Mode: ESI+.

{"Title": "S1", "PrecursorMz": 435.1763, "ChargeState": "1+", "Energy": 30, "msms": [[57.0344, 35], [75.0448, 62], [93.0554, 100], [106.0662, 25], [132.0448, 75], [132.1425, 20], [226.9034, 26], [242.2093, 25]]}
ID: Tentative composition C21H27N2O8+. Elutes at 2315 s.
Possible structures for C21H26N2O8 [M+H]+ (probability): O=C(Nc1ccc(Cc2ccc(NC(=O)OCC(O)CO)cc2)cc1)OCC(O)CO (in silico), p=18%; none of these, p=82%
Peak formulas, by exact mass: 132.0448: C8H6NO+; 106.0662: C7H8N+; 93.0554: C3H9O3+; 75.0448: C3H7O2+; 57.0344: C3H5O+

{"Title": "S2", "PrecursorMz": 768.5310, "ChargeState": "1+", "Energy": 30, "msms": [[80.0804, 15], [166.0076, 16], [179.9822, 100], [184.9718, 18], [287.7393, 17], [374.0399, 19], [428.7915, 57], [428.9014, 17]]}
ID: Tentative composition C41H80KNO7P+. This ion alone may not settle the call. Elutes at 2295 s.

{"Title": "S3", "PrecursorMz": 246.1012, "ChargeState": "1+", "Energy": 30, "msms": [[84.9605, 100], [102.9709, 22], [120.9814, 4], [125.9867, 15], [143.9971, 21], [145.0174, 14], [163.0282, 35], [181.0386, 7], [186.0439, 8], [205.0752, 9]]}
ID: Probably not a sample metabolite as such: calcium adduct ion, CaC9H20NO4+. Elutes at 2285 s.

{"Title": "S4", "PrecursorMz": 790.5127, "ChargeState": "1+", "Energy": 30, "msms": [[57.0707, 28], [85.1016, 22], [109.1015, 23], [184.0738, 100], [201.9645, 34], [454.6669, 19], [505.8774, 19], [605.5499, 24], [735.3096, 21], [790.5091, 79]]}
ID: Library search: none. Formula: undetermined. Elutes at 2297 s.

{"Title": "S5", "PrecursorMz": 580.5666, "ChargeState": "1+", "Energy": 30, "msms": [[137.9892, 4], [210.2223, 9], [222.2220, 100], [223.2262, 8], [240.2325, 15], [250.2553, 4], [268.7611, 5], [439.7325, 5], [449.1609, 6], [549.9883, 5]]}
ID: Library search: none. Ranked ion formulas (unconfirmed): C37H74NO3+ (score 0.91, explains 48%). The first would be C37H73NO3 as [M+H]+. Under C37H74NO3+: fragment formulas: 240.2325 C15H30NO+, 222.2220 C15H28N+, 210.2223 C14H28N+. Elutes at 2267 s.

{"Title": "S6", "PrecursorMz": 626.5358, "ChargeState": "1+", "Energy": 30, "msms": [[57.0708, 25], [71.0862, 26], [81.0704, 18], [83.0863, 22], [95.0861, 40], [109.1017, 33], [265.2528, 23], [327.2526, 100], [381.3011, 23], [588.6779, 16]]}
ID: Ion formula C37H72NO6+; adduct and structure open. Class: Glycerolipids. Elutes at 2293 s.
Peak formulas, by exact mass: 381.3011: C23H41O4+; 265.2528: C18H33O+; 109.1017: C8H13+; 95.0861: C7H11+; 83.0863: C6H11+; 81.0704: C6H9+; 71.0862: C5H11+; 57.0708: C4H9+

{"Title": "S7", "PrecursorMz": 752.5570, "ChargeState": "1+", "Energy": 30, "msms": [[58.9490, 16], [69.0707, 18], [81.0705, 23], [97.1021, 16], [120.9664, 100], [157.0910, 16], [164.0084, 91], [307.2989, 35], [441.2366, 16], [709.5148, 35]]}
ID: Tentative composition C41H80NNaO7P+. Class: Glycerophospholipids. Elutes at 2291 s.
Peak formulas, by exact mass: 709.5148: C39H75NaO7P+ (loss of C2H5N); 307.2989: C19H40NaO+; 164.0084: C2H8NNaO4P+; 97.1021: C7H13+; 81.0705: C6H9+; 69.0707: C5H9+

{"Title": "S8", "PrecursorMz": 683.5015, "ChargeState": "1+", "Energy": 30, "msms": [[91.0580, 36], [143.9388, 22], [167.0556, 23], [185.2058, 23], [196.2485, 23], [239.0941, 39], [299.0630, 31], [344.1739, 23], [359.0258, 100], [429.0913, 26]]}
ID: Tentative composition C41H72KO5+. This ion alone may not settle the call. Much of the strong signal is not assigned to this ion. The spectrum may be mixed. Elutes at 2299 s.

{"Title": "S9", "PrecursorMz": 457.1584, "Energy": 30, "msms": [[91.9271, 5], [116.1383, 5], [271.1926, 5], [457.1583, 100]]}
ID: Tentative composition C21H26N2NaO8+. This ion alone may not settle the call. Elutes at 2269 s.

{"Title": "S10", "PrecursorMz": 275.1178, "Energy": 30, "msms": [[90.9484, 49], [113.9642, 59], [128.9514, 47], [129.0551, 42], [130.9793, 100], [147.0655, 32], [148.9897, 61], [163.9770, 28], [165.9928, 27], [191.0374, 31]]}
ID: Probably not a sample metabolite as such: iron adduct ion, FeC11H25NO3+. Elutes at 2298 s.

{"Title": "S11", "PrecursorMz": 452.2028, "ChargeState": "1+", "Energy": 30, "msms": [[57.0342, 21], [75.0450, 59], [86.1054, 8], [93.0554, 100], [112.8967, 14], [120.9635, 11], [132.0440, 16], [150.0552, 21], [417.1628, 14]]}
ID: Likely formula C21H26N2O8 ([M+NH4]+, ion C21H30N3O8+). Class: Benzene and substituted derivatives. This scan alone may not settle the call. Elutes at 2301 s.
Possible structures for C21H26N2O8 [M+NH4]+ (probability): O=C(Nc1ccc(Cc2ccc(NC(=O)OCC(O)CO)cc2)cc1)OCC(O)CO (in silico), p=17%; O=C(Nc1ccc(Cc2ccc(NC(=O)OC(CO)CO)cc2)cc1)OC(CO)CO, p=5%; none of these, p=78%
Peak formulas, by exact mass: 150.0552: C8H8NO2+; 132.0440: C8H6NO+; 93.0554: C3H9O3+; 75.0450: C3H7O2+; 57.0342: C3H5O+

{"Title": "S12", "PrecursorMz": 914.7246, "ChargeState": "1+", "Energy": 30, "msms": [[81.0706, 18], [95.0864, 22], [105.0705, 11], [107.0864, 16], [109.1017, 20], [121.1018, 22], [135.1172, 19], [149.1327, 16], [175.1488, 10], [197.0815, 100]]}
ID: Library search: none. Formula: undetermined. Elutes at 2277 s.

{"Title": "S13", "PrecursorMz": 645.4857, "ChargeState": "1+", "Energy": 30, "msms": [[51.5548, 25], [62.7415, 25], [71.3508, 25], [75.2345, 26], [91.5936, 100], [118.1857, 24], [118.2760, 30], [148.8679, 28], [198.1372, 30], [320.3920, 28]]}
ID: Ion formula C38H70KO5+; adduct and structure open. This ion alone may not settle the call. Much of the strong signal is not assigned to this ion. Elutes at 2273 s.

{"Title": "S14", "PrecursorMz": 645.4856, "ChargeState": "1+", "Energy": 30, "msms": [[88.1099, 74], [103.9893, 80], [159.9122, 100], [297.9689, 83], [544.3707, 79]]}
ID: Ion formula C38H70KO5+; adduct and structure open. This ion alone may not settle the call. Much of the strong signal is not assigned to this ion. Elutes at 2295 s.

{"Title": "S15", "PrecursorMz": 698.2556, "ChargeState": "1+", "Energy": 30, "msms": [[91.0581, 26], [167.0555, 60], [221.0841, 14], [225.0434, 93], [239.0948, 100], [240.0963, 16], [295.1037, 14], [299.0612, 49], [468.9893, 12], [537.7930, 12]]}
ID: Likely siloxane background ion. Elutes at 2306 s.

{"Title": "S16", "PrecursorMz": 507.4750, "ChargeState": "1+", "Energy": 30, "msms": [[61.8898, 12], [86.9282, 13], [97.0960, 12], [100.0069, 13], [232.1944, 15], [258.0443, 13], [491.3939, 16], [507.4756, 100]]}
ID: Tentative composition C31H64NaO3+. This ion alone may not settle the call. Elutes at 2308 s.

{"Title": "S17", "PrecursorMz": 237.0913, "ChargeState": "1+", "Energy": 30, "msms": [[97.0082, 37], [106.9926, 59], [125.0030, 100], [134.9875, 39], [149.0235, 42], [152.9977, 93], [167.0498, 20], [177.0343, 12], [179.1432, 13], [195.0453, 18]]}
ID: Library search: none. Formula: undetermined. The spectrum may be mixed. Elutes at 2301 s.

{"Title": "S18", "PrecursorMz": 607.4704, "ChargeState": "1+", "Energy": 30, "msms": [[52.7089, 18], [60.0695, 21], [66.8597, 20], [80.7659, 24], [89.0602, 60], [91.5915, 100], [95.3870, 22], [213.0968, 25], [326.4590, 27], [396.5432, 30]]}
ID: Ion formula C35H68KO5+; adduct and structure open. This ion alone may not settle the call. Much of the strong signal is not assigned to this ion. Elutes at 2310 s.

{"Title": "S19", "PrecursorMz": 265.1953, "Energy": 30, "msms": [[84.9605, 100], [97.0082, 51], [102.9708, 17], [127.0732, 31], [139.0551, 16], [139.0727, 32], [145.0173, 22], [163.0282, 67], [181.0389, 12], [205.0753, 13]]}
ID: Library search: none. Formula: undetermined. The spectrum may be mixed. Elutes at 2316 s.

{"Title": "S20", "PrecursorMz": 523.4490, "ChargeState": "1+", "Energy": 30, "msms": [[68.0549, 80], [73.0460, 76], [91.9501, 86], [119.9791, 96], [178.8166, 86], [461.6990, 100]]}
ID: Tentative composition C31H64KO3+. This ion alone may not settle the call. Much of the strong signal is not assigned to this ion. Elutes at 2310 s.

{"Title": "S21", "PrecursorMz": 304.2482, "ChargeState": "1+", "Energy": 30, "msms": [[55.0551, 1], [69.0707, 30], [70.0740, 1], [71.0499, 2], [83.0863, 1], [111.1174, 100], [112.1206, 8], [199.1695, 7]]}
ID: Likely 2,2,4-Trimethyl-1,3-pentadienol diisobutyrate, CC(C)C(=O)OCC(C)(C)C(OC(=O)C(C)C)C(C)C (C16H30O4, [M+NH4]+). Class: Carboxylic acids and derivatives. Elutes at 2290 s.
Possible structures for C16H30O4 [M+NH4]+ (probability): 2,2,4-Trimethyl-1,3-pentadienol diisobutyrate, CC(C)C(=O)OCC(C)(C)C(OC(=O)C(C)C)C(C)C, p=87%; (3-butanoyloxy-2,2,4-trimethylpentyl) butanoate, CCCC(=O)OCC(C)(C)C(OC(=O)CCC)C(C)C, p=4%; none of these, p=9%
Peak formulas, by exact mass: 199.1695: C12H23O2+ (loss of C4H11NO2); 111.1174: C8H15+ (loss of C8H19NO4); 69.0707: C5H9+

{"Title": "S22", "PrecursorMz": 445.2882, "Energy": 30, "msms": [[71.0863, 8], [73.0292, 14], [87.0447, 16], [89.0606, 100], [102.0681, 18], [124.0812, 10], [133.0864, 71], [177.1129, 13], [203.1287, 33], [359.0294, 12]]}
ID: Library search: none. Formula: undetermined. The spectrum may be mixed. Elutes at 2308 s.

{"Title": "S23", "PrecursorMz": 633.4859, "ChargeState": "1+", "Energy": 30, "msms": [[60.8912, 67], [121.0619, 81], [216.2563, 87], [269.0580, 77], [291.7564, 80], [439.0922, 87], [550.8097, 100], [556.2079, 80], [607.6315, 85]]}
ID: Ion formula C37H70KO5+; adduct and structure open. This ion alone may not settle the call. Much of the strong signal is not assigned to this ion. Elutes at 2303 s.

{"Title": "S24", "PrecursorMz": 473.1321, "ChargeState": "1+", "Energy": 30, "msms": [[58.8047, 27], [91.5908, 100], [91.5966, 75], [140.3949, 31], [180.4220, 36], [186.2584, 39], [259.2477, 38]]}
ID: Tentative composition C21H26KN2O8+. This ion alone may not settle the call. Much of the strong signal is not assigned to this ion. Elutes at 2304 s.

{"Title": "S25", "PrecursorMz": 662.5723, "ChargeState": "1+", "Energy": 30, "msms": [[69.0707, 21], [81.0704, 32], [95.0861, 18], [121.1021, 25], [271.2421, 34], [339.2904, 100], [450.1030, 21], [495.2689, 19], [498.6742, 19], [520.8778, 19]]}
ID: Likely formula C41H72O5 ([M+NH4]+, ion C41H76NO5+). Class: Glycerolipids. Elutes at 2293 s.
Peak formulas, by exact mass: 339.2904: C21H39O3+; 271.2421: C20H31+; 121.1021: C9H13+; 95.0861: C7H11+; 81.0704: C6H9+; 69.0707: C5H9+

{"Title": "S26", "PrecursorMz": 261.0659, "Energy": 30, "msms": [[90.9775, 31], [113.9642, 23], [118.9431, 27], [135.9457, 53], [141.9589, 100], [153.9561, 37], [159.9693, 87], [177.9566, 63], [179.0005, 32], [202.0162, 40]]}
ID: Probably not a sample metabolite as such: iron adduct ion, FeC9H19NO4+. Elutes at 2269 s.

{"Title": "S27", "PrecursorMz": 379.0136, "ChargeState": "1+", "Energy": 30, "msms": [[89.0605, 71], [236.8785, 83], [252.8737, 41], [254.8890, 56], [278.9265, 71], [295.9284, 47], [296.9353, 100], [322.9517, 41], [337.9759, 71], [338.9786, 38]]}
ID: Likely inorganic or metal-containing ion. Elutes at 2271 s.

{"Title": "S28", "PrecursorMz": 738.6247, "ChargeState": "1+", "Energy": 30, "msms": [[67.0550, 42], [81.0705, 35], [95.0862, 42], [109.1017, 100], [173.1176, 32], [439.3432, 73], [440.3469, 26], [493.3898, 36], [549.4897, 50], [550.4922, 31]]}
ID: Tentative composition C44H84NO7+. Elutes at 2297 s.
Peak formulas, by exact mass: 549.4897: C35H65O4+ (loss of C9H19NO3); 493.3898: C30H53O5+; 439.3432: C26H47O5+; 173.1176: C9H17O3+; 109.1017: C8H13+; 95.0862: C7H11+; 81.0705: C6H9+; 67.0550: C5H7+

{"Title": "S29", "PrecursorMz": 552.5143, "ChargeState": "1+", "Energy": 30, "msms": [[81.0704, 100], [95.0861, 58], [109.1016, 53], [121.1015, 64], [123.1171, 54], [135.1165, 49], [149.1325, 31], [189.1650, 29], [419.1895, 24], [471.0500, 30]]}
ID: Ion formula C38H66NO+; adduct and structure open. Class: Prenol lipids. This scan alone may not settle the call. Elutes at 2287 s.
Peak formulas, by exact mass: 189.1650: C14H21+; 149.1325: C11H17+; 135.1165: C10H15+; 123.1171: C9H15+; 121.1015: C9H13+; 109.1016: C8H13+; 95.0861: C7H11+; 81.0704: C6H9+

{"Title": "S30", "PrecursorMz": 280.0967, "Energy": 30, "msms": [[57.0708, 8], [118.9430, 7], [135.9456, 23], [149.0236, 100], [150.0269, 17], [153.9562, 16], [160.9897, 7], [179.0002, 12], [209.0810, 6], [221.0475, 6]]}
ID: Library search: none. Ranked ion formulas (unconfirmed): C17H14NO3+ (score 0.11, explains 21%). Elutes at 2283 s.

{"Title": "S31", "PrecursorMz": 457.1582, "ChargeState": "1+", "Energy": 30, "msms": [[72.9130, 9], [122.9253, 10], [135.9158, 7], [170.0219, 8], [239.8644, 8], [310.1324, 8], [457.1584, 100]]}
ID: Tentative composition C21H26N2NaO8+. This ion alone may not settle the call. Elutes at 2304 s.

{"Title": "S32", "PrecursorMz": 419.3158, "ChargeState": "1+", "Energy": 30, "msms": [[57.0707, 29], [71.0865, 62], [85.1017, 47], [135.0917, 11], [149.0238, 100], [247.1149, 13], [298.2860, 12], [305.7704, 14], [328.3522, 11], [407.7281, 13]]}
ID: Likely formula C26H42O4 ([M+H]+, ion C26H43O4+). Class: Benzene and substituted derivatives. Elutes at 2295 s.
Possible structures for C26H42O4 [M+H]+ (probability): Diisononyl phthalate, CC(C)CCCCCCOC(=O)c1ccccc1C(=O)OCCCCCCC(C)C, p=30%; Bis(3,5,5-trimethylhexyl) phthalate, CC(CCOC(=O)c1ccccc1C(=O)OCCC(C)CC(C)(C)C)CC(C)(C)C, p=5%; bis(2,4-dimethylheptyl) benzene-1,2-dicarboxylate, CCCC(C)CC(C)COC(=O)c1ccccc1C(=O)OCC(C)CC(C)CCC, p=3%; none of these, p=62%
Peak formulas, by exact mass: 149.0238: C8H5O3+; 85.1017: C6H13+; 71.0865: C5H11+; 57.0707: C4H9+

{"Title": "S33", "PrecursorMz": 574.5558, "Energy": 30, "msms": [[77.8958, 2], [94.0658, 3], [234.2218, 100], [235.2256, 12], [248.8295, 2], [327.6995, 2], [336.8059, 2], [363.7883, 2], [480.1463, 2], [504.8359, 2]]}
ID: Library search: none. Ranked ion formulas (unconfirmed): C38H72NO2+ (score 0.77, explains 38%). Elutes at 2291 s.

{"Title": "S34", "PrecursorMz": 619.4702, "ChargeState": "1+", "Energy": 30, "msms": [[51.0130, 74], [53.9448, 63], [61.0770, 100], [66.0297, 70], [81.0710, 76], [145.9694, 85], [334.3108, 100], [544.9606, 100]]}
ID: Ion formula C36H68KO5+; adduct and structure open. This ion alone may not settle the call. Much of the strong signal is not assigned to this ion. Elutes at 2269 s.

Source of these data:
Species named by the depositors: Reticulitermes speratus
Mass spectrometer: Q Exactive
This injection: organism: Reticulitermes speratus; isolate: SMC_MT552; tissue: Soldier midgut content
Accession: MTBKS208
